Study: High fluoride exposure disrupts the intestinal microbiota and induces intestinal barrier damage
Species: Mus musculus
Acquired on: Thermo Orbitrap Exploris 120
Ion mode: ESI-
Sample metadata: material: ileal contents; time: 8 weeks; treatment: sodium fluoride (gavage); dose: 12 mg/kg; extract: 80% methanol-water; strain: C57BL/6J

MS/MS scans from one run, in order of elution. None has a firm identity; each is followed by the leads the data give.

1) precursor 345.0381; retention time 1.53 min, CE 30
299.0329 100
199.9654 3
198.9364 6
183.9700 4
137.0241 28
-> Precursor loses CH2O2 to 299.0329. Candidate ion formulas, none certain: C12H13N2O8S-, score 0.18. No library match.

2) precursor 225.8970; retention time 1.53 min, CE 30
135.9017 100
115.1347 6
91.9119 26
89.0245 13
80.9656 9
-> Reads as inorganic or metal-containing ion. Estimated probability 0.80.

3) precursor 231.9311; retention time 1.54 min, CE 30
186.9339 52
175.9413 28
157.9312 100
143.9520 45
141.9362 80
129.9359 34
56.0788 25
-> Reads as inorganic or metal-containing ion. Estimated probability 0.80.

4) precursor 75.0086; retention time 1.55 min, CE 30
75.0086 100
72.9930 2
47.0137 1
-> Ion formula C2H3O3-; adduct and structure open. May be an in-source fragment.

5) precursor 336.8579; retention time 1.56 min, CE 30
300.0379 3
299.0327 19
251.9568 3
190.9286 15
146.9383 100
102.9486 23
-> Reads as inorganic or metal-containing ion. Estimated probability 0.80.

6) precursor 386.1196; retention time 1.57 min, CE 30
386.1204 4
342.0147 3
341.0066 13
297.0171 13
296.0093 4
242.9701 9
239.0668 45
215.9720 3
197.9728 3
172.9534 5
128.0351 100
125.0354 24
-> Ion formula C15H20N3O9-; adduct and structure open. A better scan would help confirm this. Estimated probability 0.97.
Peak formulas, by exact mass: m/z 386.1204 precursor | m/z 239.0668 C10H11N2O5- | m/z 128.0351 C5H6NO3- | m/z 125.0354 C5H5N2O2-

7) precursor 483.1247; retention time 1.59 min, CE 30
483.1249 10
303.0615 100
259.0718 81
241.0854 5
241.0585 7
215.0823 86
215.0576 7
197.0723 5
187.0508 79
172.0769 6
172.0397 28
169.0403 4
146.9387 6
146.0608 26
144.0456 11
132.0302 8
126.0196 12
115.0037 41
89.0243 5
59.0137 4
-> Tentatively O=C(O)CC(NC(=O)CC1(OC2OC(CO)C(O)C(O)C2O)C(=O)Nc2ccccc21)C(=O)O or a related isomer (C20H24N2O12, [M-H]-). Class: Carboxylic acids and derivatives. Estimated probability 0.64.
Peak formulas, by exact mass: m/z 483.1249 precursor | m/z 303.0615 C14H11N2O6- | m/z 259.0718 C13H11N2O4- | m/z 215.0823 C12H11N2O2- | m/z 197.0723 C12H9N2O- | m/z 187.0508 C10H7N2O2- | m/z 172.0769 C11H10NO- | m/z 172.0397 C10H6NO2- | m/z 146.0608 C9H8NO- | m/z 144.0456 C9H6NO- | m/z 132.0302 C4H6NO4- | m/z 126.0196 C5H4NO3- | m/z 115.0037 C4H3O4- | m/z 89.0243 C3H5O3- | m/z 59.0137 C2H3O2-
Candidates for C20H24N2O12 [M-H]-, with the chance of each: O=C(O)CC(NC(=O)CC1(OC2OC(CO)C(O)C(O)C2O)C(=O)Nc2ccccc21)C(=O)O (0.64) | not listed (0.36)

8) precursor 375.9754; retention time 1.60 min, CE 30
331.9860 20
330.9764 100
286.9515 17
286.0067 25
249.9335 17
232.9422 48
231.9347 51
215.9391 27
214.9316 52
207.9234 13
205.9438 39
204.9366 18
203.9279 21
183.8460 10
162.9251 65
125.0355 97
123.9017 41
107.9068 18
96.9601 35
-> Reads as inorganic or metal-containing ion. Estimated probability 0.80.

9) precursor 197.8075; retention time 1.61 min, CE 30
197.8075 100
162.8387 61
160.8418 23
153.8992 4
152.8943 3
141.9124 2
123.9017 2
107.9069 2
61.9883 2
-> Reads as inorganic or metal-containing ion. A better scan would help confirm this. Estimated probability 0.78.

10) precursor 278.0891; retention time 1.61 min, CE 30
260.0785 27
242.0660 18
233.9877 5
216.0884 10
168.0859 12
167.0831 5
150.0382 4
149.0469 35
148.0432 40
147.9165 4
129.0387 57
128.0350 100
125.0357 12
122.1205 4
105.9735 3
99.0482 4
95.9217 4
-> Best ion formula, uncertain: C10H17N2O5S-. What was isolated is the M+1 isotope of that ion. Estimated probability 0.81. The spectrum may be mixed.

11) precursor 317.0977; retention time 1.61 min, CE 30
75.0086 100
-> Ion formula C12H17N2O8-; adduct and structure open. A better scan would help confirm this. Estimated probability 0.94.
Peak formulas, by exact mass: m/z 75.0086 C2H3O3-

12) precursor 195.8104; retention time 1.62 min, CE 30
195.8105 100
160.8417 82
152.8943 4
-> Reads as inorganic or metal-containing ion. Estimated probability 0.80.

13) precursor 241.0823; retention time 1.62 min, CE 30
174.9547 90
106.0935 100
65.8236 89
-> Ion formula C10H13N2O5-; adduct and structure open. This ion alone may not settle the call. Some main peaks are unassigned, so the spectrum may be mixed.

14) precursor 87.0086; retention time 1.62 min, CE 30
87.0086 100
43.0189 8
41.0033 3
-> Ion formula C3H3O3-; adduct and structure open. Estimated probability 1.00.
Peak formulas, by exact mass: m/z 87.0086 precursor | m/z 43.0189 C2H3O- (loss of CO2) | m/z 41.0033 C2HO- (loss of CH2O2)

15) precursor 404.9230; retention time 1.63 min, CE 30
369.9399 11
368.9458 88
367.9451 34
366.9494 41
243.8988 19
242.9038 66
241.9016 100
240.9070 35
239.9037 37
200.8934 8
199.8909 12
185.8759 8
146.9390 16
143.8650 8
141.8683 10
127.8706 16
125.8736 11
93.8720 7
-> Reads as inorganic or metal-containing ion. Estimated probability 0.80.

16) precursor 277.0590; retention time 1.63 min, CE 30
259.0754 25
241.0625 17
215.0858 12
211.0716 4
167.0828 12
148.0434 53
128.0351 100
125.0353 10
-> [M+Cl]- of C10H14N2O5, probably Thymidine, Cc1cn(C2CC(O)C(CO)O2)c(=O)[nH]c1=O. Estimated probability 0.87.
Peak formulas, by exact mass: m/z 211.0716 C9H11N2O4- (*C1OC(n2cc(C)c(=O)[nH]c2=O)CC1O) | m/z 167.0828 C8H11N2O2- | m/z 128.0351 C5H6NO3- | m/z 125.0353 C5H5N2O2- (*n1cc(C)c(=O)[nH]c1=O)
Candidates for C10H14N2O5 [M+Cl]-, with the chance of each: Thymidine, Cc1cn(C2CC(O)C(CO)O2)c(=O)[nH]c1=O (0.87) | not listed (0.13)
